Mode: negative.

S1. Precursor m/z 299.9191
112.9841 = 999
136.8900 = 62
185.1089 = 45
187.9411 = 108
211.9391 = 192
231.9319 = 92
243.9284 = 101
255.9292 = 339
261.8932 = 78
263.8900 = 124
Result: Reads as inorganic or metal-containing ion. (p = 0.80). Retention time: 30.7 min. CE 21.5.

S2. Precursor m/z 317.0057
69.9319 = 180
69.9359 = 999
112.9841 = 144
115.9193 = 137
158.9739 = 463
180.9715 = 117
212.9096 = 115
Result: Reads as inorganic or metal-containing ion. (p = 0.80). Retention time: 30.7 min. CE 21.5.

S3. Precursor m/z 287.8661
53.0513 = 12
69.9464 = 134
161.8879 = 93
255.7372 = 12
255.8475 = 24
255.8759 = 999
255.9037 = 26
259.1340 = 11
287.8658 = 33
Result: Reads as inorganic or metal-containing ion. A better scan would help confirm this. (p = 0.78). Retention time: 30.7 min. CE 21.5.

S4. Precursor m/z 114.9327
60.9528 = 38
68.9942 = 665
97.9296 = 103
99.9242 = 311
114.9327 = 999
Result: Reads as inorganic or metal-containing ion. A better scan would help confirm this. (p = 0.78) The spectrum may be mixed. Retention time: 30.7 min. CE 21.5.

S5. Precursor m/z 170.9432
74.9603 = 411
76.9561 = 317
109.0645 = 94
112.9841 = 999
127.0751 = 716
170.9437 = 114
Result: Reads as inorganic or metal-containing ion. (p = 0.80) The spectrum may be mixed. Retention time: 30.7 min. CE 21.5.

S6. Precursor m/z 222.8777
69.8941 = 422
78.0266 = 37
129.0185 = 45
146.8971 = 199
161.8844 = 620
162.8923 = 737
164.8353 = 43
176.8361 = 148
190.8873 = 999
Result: Reads as inorganic or metal-containing ion. (p = 0.80). Retention time: 30.7 min. CE 21.5.

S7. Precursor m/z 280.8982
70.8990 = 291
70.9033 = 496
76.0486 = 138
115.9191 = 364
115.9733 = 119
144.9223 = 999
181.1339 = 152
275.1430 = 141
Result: Reads as inorganic or metal-containing ion. (p = 0.65). Retention time: 30.7 min. CE 21.5.

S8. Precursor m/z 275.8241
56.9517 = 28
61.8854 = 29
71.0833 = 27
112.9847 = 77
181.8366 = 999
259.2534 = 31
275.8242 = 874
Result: Reads as inorganic or metal-containing ion. (p = 0.65). Retention time: 30.7 min. CE 21.5.

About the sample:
Organism or sample type: Solanum lycopersicum
Acquired on: Thermo Q Exactive Plus Orbitrap
This injection: method: C30 reversed phase, negative mode; extract: isopropanol/chloroform/methanol lipid extraction; material: roots; treatment: control (no waterlogging); strain: Moneymaker; chromatography: Reversed phase; Thermo Accucore C30 (150 x 2.1mm,2.6um)
Dataset: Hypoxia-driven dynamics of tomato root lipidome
